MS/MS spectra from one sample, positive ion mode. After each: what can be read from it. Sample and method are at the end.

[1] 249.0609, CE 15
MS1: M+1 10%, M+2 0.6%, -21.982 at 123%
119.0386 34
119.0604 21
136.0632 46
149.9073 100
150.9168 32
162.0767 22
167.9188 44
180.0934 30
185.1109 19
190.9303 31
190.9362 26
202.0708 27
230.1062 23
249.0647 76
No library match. No formula scored well. Fragments with one fitting formula: 119.0604 C7H7N2+. Observed at 4.4 min.

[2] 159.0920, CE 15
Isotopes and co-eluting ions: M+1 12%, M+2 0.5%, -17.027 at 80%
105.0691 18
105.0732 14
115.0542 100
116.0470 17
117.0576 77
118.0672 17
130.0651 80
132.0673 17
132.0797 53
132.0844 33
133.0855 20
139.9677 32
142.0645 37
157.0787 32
Best ion formula, uncertain: C10H11N2+. This scan alone may not settle the call. Observed at 4.4 min.

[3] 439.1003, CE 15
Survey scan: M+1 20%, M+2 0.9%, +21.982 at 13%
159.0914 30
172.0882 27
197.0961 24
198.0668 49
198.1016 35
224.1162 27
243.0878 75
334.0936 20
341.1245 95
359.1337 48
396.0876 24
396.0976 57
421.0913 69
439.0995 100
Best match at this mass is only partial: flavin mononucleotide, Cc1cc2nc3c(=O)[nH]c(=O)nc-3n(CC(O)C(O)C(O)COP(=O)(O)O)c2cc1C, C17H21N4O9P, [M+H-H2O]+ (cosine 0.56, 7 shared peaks). No formula scored well. Neutral losses: H2O to 421.0913, HNCO to 396.0976, H3PO4 to 341.1245. Fragments with one fitting formula: 159.0914 C10H11N2+. Observed at 4.5 min.

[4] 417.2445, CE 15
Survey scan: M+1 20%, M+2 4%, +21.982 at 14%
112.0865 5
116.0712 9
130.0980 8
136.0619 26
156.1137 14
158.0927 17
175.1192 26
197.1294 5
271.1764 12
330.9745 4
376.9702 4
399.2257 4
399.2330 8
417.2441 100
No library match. Tentative formulas, best first: C17H33N6O6+, score 0.46. Fragments with one fitting formula: 158.0927 C6H12N3O2+, 156.1137 C7H14N3O+, 130.0980 C5H12N3O+, 116.0712 C5H10NO2+. Observed at 4.6 min.

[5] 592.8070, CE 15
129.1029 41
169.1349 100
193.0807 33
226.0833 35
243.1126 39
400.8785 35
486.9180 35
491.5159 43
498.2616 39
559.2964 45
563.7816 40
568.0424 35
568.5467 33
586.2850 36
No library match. No formula scored well. Fragments with one fitting formula: 129.1029 C6H13N2O+. The spectrum may be mixed. Observed at 4.6 min.

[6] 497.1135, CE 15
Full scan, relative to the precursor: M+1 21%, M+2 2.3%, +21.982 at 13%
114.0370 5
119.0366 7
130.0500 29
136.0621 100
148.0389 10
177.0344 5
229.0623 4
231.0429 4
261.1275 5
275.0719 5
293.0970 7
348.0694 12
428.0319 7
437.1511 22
Likely multiply charged ion. This ion alone may not settle the call. (p = 0.90). Observed at 4.7 min.

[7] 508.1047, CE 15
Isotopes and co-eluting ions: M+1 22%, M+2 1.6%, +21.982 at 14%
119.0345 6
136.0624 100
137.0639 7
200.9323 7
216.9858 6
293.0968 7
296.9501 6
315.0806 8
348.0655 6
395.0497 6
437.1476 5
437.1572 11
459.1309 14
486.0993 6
Likely multiply charged ion. This ion alone may not settle the call. (p = 0.90). Observed at 4.7 min.

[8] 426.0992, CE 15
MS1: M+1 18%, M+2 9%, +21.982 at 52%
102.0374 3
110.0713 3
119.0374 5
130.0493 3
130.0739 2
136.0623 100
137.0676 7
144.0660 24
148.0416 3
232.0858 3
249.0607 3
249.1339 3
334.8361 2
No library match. No formula scored well. Fragments with one fitting formula: 144.0660 C6H10NO3+, 136.0623 C5H6N5+. Observed at 4.7 min.

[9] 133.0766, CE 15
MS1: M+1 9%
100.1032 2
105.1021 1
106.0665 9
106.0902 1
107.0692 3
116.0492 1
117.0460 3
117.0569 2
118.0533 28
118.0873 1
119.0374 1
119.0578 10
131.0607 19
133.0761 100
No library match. No formula scored well. Neutral losses: HCN to 106.0665. Fragments with one fitting formula: 131.0607 C8H7N2+. Observed at 4.7 min.

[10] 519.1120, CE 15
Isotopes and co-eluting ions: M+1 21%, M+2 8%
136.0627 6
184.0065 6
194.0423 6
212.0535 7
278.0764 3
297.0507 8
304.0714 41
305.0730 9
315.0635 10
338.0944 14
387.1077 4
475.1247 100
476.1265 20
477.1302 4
Probably not a sample metabolite as such: iron adduct ion, FeC18H29N3O11+. (p = 0.73). Observed at 4.8 min.

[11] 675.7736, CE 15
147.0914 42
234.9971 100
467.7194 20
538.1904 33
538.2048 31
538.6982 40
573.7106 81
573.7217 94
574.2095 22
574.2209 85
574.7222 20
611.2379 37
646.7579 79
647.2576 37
Likely multiply charged ion. This ion alone may not settle the call. (p = 0.90) The spectrum may be mixed. Observed at 4.8 min.

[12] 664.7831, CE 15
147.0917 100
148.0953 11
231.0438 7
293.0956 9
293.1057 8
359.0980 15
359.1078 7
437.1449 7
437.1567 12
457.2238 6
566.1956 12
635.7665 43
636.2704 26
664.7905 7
Likely multiply charged ion. This ion alone may not settle the call. (p = 0.90) The spectrum may be mixed. Observed at 4.8 min.

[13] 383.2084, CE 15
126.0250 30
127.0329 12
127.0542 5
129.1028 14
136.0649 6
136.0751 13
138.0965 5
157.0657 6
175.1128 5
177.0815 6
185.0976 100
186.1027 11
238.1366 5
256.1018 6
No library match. No formula scored well. Fragments with one fitting formula: 129.1028 C6H13N2O+, 127.0542 C10H7+. The spectrum may be mixed. Observed at 4.9 min.

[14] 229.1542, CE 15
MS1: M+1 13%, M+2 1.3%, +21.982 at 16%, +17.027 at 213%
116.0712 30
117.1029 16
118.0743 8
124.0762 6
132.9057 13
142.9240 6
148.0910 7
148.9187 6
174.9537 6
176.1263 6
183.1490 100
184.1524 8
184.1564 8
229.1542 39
Best ion formula, uncertain: C11H21N2O3+. Class: Carboxylic acids and derivatives. (p = 0.79). Observed at 4.9 min.
Peak formulas, by exact mass: 116.0712 = C5H10NO2+ | 117.1029 = C5H13N2O+ | 124.0762 = C7H10NO+ | 183.1490 = C10H19N2O+ (loss of CH2O2) | 229.1542 = C11H21N2O3+ (precursor)

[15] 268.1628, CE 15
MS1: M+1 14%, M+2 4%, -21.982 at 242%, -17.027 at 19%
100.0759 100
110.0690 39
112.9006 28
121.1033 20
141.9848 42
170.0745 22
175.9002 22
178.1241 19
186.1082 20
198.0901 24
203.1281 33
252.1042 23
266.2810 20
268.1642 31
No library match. No formula scored well. Fragments with one fitting formula: 100.0759 C5H10NO+. Observed at 4.9 min.

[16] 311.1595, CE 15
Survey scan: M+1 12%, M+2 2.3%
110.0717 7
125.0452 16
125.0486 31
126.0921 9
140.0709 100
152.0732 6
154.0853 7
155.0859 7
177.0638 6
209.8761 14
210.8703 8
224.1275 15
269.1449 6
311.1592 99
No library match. No formula scored well. Fragments with one fitting formula: 155.0859 C12H11+, 140.0709 C7H10NO2+, 126.0921 C7H12NO+, 110.0717 C5H8N3+. Observed at 5.0 min.

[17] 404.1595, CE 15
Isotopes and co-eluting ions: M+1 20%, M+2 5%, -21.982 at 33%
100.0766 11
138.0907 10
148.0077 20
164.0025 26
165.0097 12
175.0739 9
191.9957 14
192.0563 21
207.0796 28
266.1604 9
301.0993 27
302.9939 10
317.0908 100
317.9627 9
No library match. No formula scored well. Fragments with one fitting formula: 100.0766 C5H10NO+. Observed at 5.0 min.

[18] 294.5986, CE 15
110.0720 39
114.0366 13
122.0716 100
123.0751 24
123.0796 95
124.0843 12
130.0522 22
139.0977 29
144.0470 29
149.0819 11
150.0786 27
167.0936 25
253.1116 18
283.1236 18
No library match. No formula scored well. Observed at 5.0 min.

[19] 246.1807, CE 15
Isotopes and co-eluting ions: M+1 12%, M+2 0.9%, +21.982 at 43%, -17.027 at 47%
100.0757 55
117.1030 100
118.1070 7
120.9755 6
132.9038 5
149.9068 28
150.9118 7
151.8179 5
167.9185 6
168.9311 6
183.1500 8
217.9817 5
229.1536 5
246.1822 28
Best ion formula, uncertain: C11H24N3O3+. This spectrum alone may not be enough to confirm it. (p = 0.57). Observed at 5.0 min.
Candidates for C11H24N3O3 [M]+, with the chance of each: C[N+](C)(C)CC(=O)NCCCCC(N)C(=O)O (0.15) | C[N+](C)(C)CC(=O)NC(CCCCN)C(=O)O (in silico) (0.04) | other (0.81)
Peak formulas, by exact mass: 100.0757 = C5H10NO+ | 117.1030 = C5H13N2O+ | 183.1500 = C10H19N2O+ (loss of CH5NO2) | 246.1822 = C11H24N3O3+ (precursor)

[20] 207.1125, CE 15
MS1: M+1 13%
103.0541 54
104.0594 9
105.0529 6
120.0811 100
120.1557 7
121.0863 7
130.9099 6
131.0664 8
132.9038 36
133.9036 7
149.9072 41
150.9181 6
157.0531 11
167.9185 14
Best ion formula, uncertain: C11H15N2O2+. Class: Carboxylic acids and derivatives. (p = 0.62). Observed at 5.0 min.
Peak formulas, by exact mass: 103.0541 = C8H7+ | 120.0811 = C8H10N+ (loss of C3H5NO2) | 157.0531 = C10H7NO+•

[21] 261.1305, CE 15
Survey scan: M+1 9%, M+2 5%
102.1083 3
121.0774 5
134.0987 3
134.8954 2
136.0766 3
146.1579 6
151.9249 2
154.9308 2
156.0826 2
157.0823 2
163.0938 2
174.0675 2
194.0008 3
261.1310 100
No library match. No formula scored well. Observed at 5.1 min.

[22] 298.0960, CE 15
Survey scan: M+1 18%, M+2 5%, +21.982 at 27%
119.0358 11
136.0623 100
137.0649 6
[M+H]+ of C11H15N5O3S, probably 5'-methylthioadenosine, CSCC1OC(n2cnc3c(N)ncnc32)C(O)C1O. (p = 0.73). Observed at 5.1 min.
Candidates for C11H15N5O3S [M+H]+, with the chance of each: 5'-methylthioadenosine, CSCC1OC(n2cnc3c(N)ncnc32)C(O)C1O (0.73) | other (0.27)
Peak formulas, by exact mass: 119.0358 = C5H3N4+ | 136.0623 = C5H6N5+ protonated adenine

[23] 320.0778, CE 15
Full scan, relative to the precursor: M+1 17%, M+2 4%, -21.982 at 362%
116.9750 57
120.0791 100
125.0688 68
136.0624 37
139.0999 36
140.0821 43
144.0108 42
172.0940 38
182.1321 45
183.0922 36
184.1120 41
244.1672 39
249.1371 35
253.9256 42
Composition C11H15N5NaO3S+; not identified further. This ion alone may not settle the call. Observed at 5.1 min.

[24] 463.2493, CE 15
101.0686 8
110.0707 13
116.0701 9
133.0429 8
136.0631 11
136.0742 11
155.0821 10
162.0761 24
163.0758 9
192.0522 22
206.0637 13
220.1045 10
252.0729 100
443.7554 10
Best ion formula, uncertain: C26H39O5S+. This ion alone may not settle the call. Some main peaks are unassigned, so the spectrum may be mixed. The spectrum may be mixed. Observed at 5.2 min.

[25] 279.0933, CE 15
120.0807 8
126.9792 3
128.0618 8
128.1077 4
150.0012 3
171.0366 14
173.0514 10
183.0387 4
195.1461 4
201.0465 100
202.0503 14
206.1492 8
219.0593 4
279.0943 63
Tentatively Triphenylphosphine oxide, O=P(c1ccccc1)(c1ccccc1)c1ccccc1 (C18H15OP, [M+H]+). Class: Benzene and substituted derivatives. This scan alone may not settle the call. (p = 0.67) The spectrum may be mixed. Observed at 5.2 min.
Candidates for C18H15OP [M+H]+, with the chance of each: Triphenylphosphine oxide, O=P(c1ccccc1)(c1ccccc1)c1ccccc1 (0.67) | other (0.33)
Peak formulas, by exact mass: 201.0465 = C12H10OP+ (loss of C6H6) | 279.0943 = C18H16OP+ (precursor)

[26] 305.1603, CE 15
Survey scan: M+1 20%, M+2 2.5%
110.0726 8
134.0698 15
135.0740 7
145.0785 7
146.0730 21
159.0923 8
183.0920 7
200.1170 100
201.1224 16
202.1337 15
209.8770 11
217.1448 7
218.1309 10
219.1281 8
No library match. Tentative formulas, best first: C15H21N4O3+, score 0.39. Fragments with one fitting formula: 159.0923 C10H11N2+. Observed at 5.3 min.

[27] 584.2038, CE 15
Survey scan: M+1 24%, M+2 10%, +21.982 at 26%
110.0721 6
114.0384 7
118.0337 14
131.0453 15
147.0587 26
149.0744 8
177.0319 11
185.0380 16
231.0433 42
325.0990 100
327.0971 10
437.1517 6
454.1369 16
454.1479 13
Ion C21H38N5O10S2+, likely [M+H]+ of C21H37N5O10S2; structure open. (p = 0.85). Observed at 5.3 min.
Candidates for C21H37N5O10S2 [M+H]+, with the chance of each: CC(C)(CO)C(O)C(=O)NCCC(=O)NCCSSCC(NC(=O)CCC(N)C(=O)O)C(=O)NCC(=O)O (in silico) (0.20) | other (0.80)
Peak formulas, by exact mass: 110.0721 = C5H8N3+ | 114.0384 = C5H8NS+ | 131.0453 = C4H7N2O3+ | 147.0587 = C5H11N2OS+ | 149.0744 = C5H13N2OS+ | 185.0380 = C7H9N2O2S+ | 327.0971 = C9H19N4O7S+ | 454.1479 = C20H28N3O5S2+

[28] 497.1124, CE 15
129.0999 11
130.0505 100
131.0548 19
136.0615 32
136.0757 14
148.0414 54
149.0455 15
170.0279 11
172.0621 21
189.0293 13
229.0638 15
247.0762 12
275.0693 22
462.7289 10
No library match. No formula scored well. Fragments with one fitting formula: 130.0505 C5H8NO3+. The spectrum may be mixed. Observed at 5.3 min.

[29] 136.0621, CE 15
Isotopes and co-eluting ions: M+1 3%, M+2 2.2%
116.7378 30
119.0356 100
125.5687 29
Composition C5H6N5+; not identified further. This scan alone may not settle the call. (p = 0.96). Observed at 5.4 min.
Peak formulas, by exact mass: 119.0356 = C5H3N4+ (loss of NH3)

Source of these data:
Instrument: Waters SYNAPT G2-S
